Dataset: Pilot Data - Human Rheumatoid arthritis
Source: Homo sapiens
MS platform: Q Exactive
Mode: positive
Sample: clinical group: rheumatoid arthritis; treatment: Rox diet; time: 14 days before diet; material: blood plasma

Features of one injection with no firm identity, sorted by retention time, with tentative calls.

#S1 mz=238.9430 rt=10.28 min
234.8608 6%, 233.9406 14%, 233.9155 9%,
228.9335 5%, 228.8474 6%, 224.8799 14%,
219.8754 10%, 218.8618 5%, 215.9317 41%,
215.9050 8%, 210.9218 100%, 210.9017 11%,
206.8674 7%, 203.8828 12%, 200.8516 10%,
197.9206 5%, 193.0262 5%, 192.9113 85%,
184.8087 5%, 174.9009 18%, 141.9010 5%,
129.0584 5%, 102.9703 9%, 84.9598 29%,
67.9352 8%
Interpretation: Likely inorganic or metal-containing ion.

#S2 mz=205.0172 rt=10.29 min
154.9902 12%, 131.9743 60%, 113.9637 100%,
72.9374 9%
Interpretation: Likely inorganic or metal-containing ion.

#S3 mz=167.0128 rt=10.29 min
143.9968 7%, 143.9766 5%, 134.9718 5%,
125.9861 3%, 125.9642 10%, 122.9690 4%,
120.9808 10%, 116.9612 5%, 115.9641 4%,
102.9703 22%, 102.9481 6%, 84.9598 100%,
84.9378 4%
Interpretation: Likely inorganic or metal-containing ion.
